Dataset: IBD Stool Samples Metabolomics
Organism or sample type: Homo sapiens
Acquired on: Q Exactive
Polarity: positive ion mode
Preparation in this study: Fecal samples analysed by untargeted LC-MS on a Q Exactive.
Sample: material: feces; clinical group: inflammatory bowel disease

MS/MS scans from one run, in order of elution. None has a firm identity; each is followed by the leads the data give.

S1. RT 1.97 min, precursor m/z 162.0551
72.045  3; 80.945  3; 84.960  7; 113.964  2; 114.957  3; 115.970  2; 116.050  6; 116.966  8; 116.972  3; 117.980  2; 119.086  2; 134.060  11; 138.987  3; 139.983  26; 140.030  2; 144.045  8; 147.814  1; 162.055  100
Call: C9H8NO2+; most likely C9H7NO2 as [M+H]+. No structure assigned.

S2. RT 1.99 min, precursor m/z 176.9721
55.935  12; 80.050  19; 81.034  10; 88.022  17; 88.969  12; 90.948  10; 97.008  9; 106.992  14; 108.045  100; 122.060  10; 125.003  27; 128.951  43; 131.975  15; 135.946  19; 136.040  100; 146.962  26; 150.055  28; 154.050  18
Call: Reads as iron adduct ion (FeC3H7NO4+). Confidence 0.88.

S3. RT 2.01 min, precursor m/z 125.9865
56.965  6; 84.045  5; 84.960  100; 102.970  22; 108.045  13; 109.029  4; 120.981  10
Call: Reads as calcium adduct ion (CaC3H4NO2+). Confidence 0.65.

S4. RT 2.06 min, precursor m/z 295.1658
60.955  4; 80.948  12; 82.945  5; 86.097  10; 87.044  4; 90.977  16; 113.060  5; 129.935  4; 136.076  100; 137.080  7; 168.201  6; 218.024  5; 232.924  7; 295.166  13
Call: [M+H]+ of C15H22N2O4; probably H-Tyr-Ile-OH, CCC(C)C(NC(=O)C(N)Cc1ccc(O)cc1)C(=O)O or a near isomer. Class: Carboxylic acids and derivatives. Confidence 0.78.
Annotated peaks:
  86.097 C5H12N+
  87.044 C4H7O2+
  113.060 C6H9O2+
  136.076 C8H10NO+
  295.166 C15H23N2O4+ precursor

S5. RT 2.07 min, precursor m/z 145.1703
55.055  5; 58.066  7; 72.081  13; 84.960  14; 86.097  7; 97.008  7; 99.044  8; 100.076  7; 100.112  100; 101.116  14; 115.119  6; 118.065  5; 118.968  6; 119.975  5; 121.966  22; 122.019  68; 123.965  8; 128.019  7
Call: C8H21N2+; most likely C8H20N2 as [M+H]+. No structure assigned.

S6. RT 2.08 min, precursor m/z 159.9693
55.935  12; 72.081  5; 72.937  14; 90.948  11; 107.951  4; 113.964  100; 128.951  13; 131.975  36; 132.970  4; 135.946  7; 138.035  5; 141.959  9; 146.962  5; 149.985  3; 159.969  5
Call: Likely inorganic or metal-containing ion. Confidence 0.80.

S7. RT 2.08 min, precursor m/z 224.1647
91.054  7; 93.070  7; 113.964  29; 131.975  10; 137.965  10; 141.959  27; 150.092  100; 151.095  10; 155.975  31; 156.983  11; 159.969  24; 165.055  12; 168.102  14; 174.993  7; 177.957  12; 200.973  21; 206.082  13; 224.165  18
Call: C13H22NO2+; most likely C13H21NO2 as [M+H]+. No structure assigned. Some main peaks are unassigned, so the spectrum may be mixed.

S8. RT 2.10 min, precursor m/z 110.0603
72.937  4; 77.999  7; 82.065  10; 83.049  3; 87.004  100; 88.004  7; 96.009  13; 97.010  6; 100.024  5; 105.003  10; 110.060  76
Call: Composition C6H8NO+; not identified further. A better scan would help confirm this. Some main peaks are unassigned, so the spectrum may be mixed.

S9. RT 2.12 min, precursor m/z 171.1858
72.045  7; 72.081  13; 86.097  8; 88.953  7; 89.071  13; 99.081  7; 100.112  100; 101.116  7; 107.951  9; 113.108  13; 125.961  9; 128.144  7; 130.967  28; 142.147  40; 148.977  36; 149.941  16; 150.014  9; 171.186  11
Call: C10H23N2+; most likely C10H22N2 as [M+H]+. No structure assigned. Confidence 0.86.
Possible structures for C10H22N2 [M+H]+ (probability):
  N,N,N',N'-tetraethylethene-1,2-diamine, CCN(C=CN(CC)CC)CC 0.17
  something else 0.83
Annotated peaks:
  72.081 C4H10N+ (C6H13N lost)
  86.097 C5H12N+ (C5H11N lost)
  100.112 C6H14N+ (C4H9N lost)
  113.108 C6H13N2+ (C4H10 lost)
  128.144 C8H18N+ (C2H5N lost)
  171.186 C10H23N2+ precursor

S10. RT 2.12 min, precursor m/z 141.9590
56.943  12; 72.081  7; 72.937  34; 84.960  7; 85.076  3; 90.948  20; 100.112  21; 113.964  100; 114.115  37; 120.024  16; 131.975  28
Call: Likely inorganic or metal-containing ion. Confidence 0.80.

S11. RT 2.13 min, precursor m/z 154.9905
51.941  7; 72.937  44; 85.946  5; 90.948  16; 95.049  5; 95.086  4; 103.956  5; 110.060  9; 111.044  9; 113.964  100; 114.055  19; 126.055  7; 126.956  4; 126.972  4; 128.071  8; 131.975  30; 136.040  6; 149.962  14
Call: Reads as iron adduct ion (FeC4H7N2O+). Confidence 0.97.

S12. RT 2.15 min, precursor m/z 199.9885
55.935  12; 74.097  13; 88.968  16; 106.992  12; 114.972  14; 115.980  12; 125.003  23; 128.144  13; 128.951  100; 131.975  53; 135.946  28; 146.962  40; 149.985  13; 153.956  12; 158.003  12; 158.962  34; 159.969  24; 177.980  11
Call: Likely inorganic or metal-containing ion. Confidence 0.80.

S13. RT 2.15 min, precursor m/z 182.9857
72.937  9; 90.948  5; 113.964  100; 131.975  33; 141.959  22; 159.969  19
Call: Likely inorganic or metal-containing ion. Confidence 0.80.

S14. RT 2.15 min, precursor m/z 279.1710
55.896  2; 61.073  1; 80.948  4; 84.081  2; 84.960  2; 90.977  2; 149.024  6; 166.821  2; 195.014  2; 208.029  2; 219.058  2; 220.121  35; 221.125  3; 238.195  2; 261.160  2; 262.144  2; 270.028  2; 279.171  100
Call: C15H23N2O3+; most likely C15H22N2O3 as [M+H]+. No structure assigned. Class: Carboxylic acids and derivatives. A better scan would help confirm this. Confidence 0.78.
Possible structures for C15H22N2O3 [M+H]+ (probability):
  6-amino-2-(3-phenylpropanoylamino)hexanoic acid, NCCCCC(NC(=O)CCc1ccccc1)C(=O)O (in silico) 0.05
  Cc1ccc(CC(=O)NC(CCCCN)C(=O)O)cc1 (in silico) 0.04
  something else 0.91
Annotated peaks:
  84.081 C5H10N+
  149.024 C8H5O3+
  220.121 C12H16N2O2+•
  261.160 C15H21N2O2+ (H2O lost)
  262.144 C15H20NO3+ (NH3 lost)
  279.171 C15H23N2O3+ precursor

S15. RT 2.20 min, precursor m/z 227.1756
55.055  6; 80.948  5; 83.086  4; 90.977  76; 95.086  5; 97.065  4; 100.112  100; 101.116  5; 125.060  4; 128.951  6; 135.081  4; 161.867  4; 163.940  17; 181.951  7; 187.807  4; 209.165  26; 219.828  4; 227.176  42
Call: Tentative composition C12H23N2O2+. Confidence 0.81.
Possible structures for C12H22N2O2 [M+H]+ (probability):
  1,8-diazacyclotetradecane-2,7-dione, O=C1CCCCC(=O)NCCCCCCN1 0.24
  something else 0.76
Annotated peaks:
  55.055 C4H7+
  83.086 C6H11+
  95.086 C7H11+
  100.112 C6H14N+
  125.060 C7H9O2+
  135.081 C9H11O+ (C3H12N2O lost)
  209.165 C12H21N2O+ (H2O lost)
  227.176 C12H23N2O2+ precursor

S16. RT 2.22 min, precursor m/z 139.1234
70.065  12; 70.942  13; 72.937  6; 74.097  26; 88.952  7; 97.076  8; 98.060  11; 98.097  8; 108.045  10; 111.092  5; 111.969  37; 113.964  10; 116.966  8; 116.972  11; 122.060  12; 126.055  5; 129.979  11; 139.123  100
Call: Tentative composition C8H15N2+. May be an in-source fragment.

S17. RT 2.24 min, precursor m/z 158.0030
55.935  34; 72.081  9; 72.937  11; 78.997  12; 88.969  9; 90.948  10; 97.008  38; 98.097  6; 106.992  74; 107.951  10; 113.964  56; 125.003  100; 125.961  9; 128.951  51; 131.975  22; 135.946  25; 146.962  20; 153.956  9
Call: Reads as iron adduct ion (FeC5H10O2+). A better scan would help confirm this. Confidence 0.95.

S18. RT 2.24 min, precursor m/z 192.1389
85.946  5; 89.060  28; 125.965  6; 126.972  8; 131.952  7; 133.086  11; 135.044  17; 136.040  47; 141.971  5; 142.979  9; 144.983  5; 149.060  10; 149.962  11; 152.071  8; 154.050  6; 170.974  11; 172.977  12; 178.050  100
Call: Tentative composition C12H18NO+. A better scan would help confirm this. Some main peaks are unassigned, so the spectrum may be mixed.

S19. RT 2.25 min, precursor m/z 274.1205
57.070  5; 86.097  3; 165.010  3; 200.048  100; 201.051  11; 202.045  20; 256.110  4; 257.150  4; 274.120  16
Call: Tentative composition C13H21ClNO3+. Confidence 0.65.
Possible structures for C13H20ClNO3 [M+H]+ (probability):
  CC(C)(C)NCC(O)c1cc(Cl)c(O)c(CO)c1 0.09
  CC(C)(C)NCC(O)c1ccc(O)c(CO)c1Cl 0.03
  something else 0.88
Annotated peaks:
  57.070 C4H9+
  200.048 C9H11ClNO2+ (C4H10O lost)
  256.110 C13H19ClNO2+ (H2O lost)
  274.120 C13H21ClNO3+ precursor

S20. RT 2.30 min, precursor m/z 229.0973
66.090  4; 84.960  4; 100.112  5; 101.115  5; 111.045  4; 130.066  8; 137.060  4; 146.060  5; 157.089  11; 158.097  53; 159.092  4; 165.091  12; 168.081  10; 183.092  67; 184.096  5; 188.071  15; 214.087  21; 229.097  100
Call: Tentatively CC1=NC(C(=O)O)Cc2c1[nH]c1ccccc21 (C13H12N2O2, [M+H]+). Confidence 0.53.
Possible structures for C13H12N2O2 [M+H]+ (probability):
  CC1=NC(C(=O)O)Cc2c1[nH]c1ccccc21 0.53
  something else 0.47
Annotated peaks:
  111.045 C6H7O2+
  130.066 C9H8N+ (C4H5NO2 lost)
  137.060 C8H9O2+ (C5H4N2 lost)
  146.060 C9H8NO+ (C4H5NO lost)
  157.089 C11H11N+•
  158.097 C11H12N+ (C2HNO2 lost)
  159.092 C10H11N2+ (C3H2O2 lost)
  168.081 C12H10N+ (CH3NO2 lost)
  183.092 C12H11N2+ (CH2O2 lost)
  188.071 C11H10NO2+ (C2H3N lost)
  229.097 C13H13N2O2+ precursor

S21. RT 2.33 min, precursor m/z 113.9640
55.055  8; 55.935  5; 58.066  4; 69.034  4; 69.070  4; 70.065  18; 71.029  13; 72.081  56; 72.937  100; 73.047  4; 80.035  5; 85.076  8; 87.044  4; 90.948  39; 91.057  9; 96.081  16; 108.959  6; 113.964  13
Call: Reads as iron adduct ion (FeC2H4NO+). A better scan would help confirm this. Confidence 0.95.

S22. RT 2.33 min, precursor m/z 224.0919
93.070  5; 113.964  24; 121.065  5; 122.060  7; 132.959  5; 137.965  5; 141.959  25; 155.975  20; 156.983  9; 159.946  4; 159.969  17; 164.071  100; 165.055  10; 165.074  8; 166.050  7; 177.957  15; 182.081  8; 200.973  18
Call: C11H14NO4+; most likely C11H13NO4 as [M+H]+. No structure assigned.

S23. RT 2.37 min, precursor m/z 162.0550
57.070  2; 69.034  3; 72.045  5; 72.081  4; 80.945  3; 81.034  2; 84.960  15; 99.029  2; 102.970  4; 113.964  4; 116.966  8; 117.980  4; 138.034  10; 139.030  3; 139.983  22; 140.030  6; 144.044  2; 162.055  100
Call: Tentative composition C9H8NO2+.

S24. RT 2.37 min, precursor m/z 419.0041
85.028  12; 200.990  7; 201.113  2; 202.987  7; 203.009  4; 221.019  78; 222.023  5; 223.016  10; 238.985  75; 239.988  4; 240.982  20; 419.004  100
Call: [M+Na]+ of C12H19Cl3O8; probably Sucralose, OCC1OC(OC2(CCl)OC(CCl)C(O)C2O)C(O)C(O)C1Cl or a near isomer. Class: Organooxygen compounds. Confidence 0.88.
Possible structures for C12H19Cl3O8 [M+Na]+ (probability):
  Sucralose, OCC1OC(OC2(CCl)OC(CCl)C(O)C2O)C(O)C(O)C1Cl 0.88
  something else 0.12
Annotated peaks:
  85.028 C4H5O2+
  203.009 C6H9ClNaO4+
  221.019 C6H11ClNaO5+
  223.016 C11H8ClO3+
  238.985 C6H10Cl2NaO4+
  240.982 C11H7Cl2O2+
  419.004 C12H19Cl3NaO8+ precursor

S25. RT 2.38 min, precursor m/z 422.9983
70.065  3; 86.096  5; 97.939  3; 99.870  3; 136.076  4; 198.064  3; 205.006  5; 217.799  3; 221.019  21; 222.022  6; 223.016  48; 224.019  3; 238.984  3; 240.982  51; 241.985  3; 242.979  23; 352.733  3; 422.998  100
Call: Small ions: 136.076 C8H10NO+, 86.096 C5H12N+, 70.065 C4H8N+. No confident formula. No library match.
